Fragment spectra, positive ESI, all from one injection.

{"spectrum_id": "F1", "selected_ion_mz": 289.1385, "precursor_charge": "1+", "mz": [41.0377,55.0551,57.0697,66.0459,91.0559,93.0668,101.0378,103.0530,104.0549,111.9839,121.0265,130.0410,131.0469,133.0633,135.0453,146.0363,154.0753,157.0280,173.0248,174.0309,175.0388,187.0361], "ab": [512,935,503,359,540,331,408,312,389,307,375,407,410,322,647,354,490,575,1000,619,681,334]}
Small ions: 57.0697 C4H9+, 55.0551 C4H7+, 41.0377 C3H5+. RT 6.4 min.

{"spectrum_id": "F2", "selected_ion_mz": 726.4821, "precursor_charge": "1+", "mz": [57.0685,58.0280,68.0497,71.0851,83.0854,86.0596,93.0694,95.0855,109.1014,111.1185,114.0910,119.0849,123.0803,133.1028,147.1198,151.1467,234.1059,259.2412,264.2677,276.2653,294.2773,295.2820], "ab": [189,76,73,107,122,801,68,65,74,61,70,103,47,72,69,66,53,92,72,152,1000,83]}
Small ions: 119.0849 C9H11+, 109.1014 C8H13+, 95.0855 C7H11+, 93.0694 C7H9+, 86.0596 C4H8NO+, 83.0854 C6H11+, 71.0851 C5H11+, 68.0497 C4H6N+, 58.0280 C2H4NO+. RT 6.8 min.

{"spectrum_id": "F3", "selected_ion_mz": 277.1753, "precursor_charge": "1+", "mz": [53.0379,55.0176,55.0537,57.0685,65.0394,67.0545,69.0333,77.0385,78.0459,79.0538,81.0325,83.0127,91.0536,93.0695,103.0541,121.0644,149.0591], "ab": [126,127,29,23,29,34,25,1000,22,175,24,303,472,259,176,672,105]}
Small ions: 93.0695 C7H9+, 79.0538 C6H7+, 77.0385 C6H5+, 55.0176 C3H3O+, 53.0379 C4H5+. Tentative formulas, best first: C12H25N2O5+ (score 0.40, explains 94%). RT 6.8 min.

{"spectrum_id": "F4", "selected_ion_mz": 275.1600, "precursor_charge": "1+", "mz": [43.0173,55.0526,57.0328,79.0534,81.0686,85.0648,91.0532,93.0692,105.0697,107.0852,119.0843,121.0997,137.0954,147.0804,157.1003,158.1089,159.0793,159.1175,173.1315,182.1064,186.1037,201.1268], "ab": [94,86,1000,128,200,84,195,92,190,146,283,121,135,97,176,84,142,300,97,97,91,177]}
Small ions: 159.1175 C12H15+, 107.0852 C8H11+, 105.0697 C8H9+, 93.0692 C7H9+, 79.0534 C6H7+, 57.0328 C3H5O+, 43.0173 C2H3O+. Tentative formulas, best first: C12H23N2O5+ (score 0.18, explains 59%). RT 6.4 min.

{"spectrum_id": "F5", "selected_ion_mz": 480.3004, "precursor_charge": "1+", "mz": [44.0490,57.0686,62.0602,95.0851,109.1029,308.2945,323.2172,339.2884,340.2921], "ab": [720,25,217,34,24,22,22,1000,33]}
Small ions: 62.0602 C2H8NO+, 44.0490 C2H6N+. RT 7.2 min.

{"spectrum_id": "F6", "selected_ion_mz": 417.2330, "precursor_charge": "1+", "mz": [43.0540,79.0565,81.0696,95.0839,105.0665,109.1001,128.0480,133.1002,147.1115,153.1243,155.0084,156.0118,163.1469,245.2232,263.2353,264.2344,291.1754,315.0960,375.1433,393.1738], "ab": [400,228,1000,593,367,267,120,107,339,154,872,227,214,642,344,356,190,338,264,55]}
Small ions: 147.1115 C6H15N2O2+, 81.0696 C6H9+, 43.0540 C3H7+. RT 7.3 min.

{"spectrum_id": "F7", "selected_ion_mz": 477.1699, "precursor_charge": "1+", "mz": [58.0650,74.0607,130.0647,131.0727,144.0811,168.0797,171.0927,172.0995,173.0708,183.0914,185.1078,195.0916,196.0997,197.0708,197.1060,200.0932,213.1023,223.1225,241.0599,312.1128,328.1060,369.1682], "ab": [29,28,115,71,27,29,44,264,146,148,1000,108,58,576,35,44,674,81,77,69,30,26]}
Small ions: 130.0647 C9H8N+. Tentative formulas, best first: C19H29N2O12+ (score 0.18, explains 93%). RT 6.6 min.

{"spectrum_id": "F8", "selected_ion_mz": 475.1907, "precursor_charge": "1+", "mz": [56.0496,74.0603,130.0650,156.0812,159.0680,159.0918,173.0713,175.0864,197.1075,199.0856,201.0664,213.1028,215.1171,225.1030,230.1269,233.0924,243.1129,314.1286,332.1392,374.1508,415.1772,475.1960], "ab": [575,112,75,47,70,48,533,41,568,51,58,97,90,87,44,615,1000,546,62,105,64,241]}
Small ions: 130.0650 C9H8N+, 74.0603 C3H8NO+, 56.0496 C3H6N+. RT 6.9 min.

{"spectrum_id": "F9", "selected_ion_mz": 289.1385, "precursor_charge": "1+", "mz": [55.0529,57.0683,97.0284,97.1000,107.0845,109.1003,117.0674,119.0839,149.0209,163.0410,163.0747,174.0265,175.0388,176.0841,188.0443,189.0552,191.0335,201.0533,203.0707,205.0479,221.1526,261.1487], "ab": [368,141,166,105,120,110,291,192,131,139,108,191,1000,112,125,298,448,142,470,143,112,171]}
Small ions: 97.1000 C7H13+. RT 7.4 min.

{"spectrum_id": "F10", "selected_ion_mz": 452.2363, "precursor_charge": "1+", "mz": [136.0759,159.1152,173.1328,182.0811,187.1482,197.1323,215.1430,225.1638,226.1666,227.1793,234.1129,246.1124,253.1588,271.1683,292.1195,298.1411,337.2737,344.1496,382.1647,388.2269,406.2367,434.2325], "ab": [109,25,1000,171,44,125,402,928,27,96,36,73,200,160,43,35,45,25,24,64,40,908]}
Small ions: 173.1328 C13H17+, 136.0759 C8H10NO+. RT 7.0 min.

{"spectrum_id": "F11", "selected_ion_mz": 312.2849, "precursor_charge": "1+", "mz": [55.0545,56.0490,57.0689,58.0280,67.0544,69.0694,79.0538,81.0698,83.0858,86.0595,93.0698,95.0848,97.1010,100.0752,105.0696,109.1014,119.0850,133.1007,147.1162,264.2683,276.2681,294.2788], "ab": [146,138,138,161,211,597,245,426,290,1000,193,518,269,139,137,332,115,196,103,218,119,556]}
Small ions: 109.1014 C8H13+, 105.0696 C8H9+, 97.1010 C7H13+, 95.0848 C7H11+, 93.0698 C7H9+, 86.0595 C4H8NO+, 83.0858 C6H11+, 81.0698 C6H9+, 79.0538 C6H7+, 69.0694 C5H9+, 67.0544 C5H7+, 58.0280 C2H4NO+, 57.0689 C4H9+, 56.0490 C3H6N+, 55.0545 C4H7+. RT 6.8 min.

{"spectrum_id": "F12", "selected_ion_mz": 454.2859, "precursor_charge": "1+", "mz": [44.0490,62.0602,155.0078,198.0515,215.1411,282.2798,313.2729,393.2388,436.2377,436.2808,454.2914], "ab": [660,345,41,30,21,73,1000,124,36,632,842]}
Small ions: 62.0602 C2H8NO+, 44.0490 C2H6N+. RT 7.0 min.

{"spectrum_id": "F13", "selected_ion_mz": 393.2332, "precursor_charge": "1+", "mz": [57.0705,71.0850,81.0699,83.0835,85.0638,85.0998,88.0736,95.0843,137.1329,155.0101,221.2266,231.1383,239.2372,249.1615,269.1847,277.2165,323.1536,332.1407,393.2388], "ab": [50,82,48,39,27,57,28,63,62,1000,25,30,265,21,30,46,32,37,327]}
Small ions: 137.1329 C10H17+, 71.0850 C5H11+. RT 7.3 min.

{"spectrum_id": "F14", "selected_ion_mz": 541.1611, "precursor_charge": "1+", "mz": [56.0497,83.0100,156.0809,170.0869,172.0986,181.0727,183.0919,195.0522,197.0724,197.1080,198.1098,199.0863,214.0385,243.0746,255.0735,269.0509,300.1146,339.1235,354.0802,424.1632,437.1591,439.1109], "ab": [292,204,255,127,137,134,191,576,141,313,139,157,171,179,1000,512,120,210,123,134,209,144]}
Small ions: 156.0809 C11H10N+, 56.0497 C3H6N+. RT 6.9 min.

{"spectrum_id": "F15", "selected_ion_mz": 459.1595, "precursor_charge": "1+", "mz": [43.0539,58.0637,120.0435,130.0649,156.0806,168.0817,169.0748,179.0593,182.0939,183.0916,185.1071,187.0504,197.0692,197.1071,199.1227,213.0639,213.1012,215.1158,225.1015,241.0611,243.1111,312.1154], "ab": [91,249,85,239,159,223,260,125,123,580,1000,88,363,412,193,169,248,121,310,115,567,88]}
Small ions: 156.0806 C11H10N+, 130.0649 C9H8N+, 43.0539 C3H7+. Commonly read as 130.0649 (indole methylene), though other structures fit. Tentative formulas, best first: C19H27N2O11+ (score 0.28, explains 90%). RT 6.6 min.

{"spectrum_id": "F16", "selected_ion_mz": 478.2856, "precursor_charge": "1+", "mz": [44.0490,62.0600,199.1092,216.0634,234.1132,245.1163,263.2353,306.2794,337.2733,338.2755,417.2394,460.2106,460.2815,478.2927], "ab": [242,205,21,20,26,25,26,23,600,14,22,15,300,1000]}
Small ions: 62.0600 C2H8NO+, 44.0490 C2H6N+. RT 6.8 min.

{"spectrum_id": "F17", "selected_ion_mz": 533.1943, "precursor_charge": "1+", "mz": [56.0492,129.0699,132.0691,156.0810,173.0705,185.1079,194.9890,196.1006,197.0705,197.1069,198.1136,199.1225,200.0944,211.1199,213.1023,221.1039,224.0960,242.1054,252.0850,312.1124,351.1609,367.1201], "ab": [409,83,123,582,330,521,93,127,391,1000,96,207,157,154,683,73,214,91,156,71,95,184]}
Small ions: 156.0810 C11H10N+, 129.0699 C10H9+, 56.0492 C3H6N+. RT 7.4 min.

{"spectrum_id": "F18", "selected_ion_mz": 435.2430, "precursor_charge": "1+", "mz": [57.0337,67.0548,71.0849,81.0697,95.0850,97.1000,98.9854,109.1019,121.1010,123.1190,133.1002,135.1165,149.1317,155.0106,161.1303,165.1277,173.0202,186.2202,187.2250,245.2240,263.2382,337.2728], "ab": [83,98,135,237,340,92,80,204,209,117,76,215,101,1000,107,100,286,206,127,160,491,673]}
Small ions: 165.1277 C11H17O+, 149.1317 C11H17+, 135.1165 C10H15+, 121.1010 C9H13+, 109.1019 C8H13+, 97.1000 C7H13+, 95.0850 C7H11+, 81.0697 C6H9+, 71.0849 C5H11+, 67.0548 C5H7+, 57.0337 C3H5O+. RT 7.3 min.

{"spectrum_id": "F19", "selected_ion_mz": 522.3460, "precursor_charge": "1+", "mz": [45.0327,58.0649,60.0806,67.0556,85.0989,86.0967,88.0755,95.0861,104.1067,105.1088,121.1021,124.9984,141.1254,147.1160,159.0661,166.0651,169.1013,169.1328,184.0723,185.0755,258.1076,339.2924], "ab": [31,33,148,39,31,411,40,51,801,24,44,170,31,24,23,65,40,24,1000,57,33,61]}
Small ions: 104.1067 C5H14NO+, 95.0861 C7H11+, 86.0967 C5H12N+, 60.0806 C3H10N+. Commonly read as 104.1067 (choline), though other structures fit. RT 7.3 min.

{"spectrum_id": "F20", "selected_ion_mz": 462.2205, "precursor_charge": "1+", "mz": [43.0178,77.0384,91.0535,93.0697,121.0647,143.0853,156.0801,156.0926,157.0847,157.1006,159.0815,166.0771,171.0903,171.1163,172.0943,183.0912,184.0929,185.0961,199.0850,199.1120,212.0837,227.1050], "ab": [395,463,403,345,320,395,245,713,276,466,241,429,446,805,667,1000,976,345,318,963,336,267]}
Small ions: 171.1163 C13H15+, 157.1006 C12H13+, 156.0801 C11H10N+, 143.0853 C11H11+, 93.0697 C7H9+, 91.0535 C7H7+, 77.0384 C6H5+, 43.0178 C2H3O+. Commonly read as 91.0535 (benzyl or tropylium), though other structures fit. RT 6.7 min.

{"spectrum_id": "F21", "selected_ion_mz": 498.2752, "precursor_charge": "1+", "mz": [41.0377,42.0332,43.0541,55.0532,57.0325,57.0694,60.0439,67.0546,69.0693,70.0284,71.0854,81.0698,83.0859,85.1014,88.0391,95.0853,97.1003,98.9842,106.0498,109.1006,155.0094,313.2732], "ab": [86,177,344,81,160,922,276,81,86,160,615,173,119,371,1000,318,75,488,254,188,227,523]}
Small ions: 109.1006 C8H13+, 106.0498 C3H8NO3+, 97.1003 C7H13+, 95.0853 C7H11+, 88.0391 C3H6NO2+, 85.1014 C6H13+, 83.0859 C6H11+, 81.0698 C6H9+, 71.0854 C5H11+, 70.0284 C3H4NO+, 69.0693 C5H9+, 67.0546 C5H7+, 60.0439 C2H6NO+, 57.0694 C4H9+, 57.0325 C3H5O+, 55.0532 C4H7+, 43.0541 C3H7+, 42.0332 C2H4N+, 41.0377 C3H5+. RT 6.8 min.

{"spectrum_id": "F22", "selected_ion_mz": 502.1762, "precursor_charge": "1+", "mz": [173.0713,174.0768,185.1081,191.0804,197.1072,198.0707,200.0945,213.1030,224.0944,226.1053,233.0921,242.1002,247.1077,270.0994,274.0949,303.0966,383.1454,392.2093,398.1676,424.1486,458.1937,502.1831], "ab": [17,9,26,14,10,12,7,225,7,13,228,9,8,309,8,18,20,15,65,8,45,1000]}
Unknown. RT 6.9 min.

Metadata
Sample origin: Penicillium atrosanguineum
Acquired on: 6545 Q-TOF LC/MS
Preparation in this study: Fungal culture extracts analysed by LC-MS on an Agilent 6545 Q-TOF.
Study design: Penicillium atrosanguineum was grown on various growth media and carbon sources to find what triggers production of the radical phoenicin. Extracts were analysed by LC-MS and molecular networking.
Title: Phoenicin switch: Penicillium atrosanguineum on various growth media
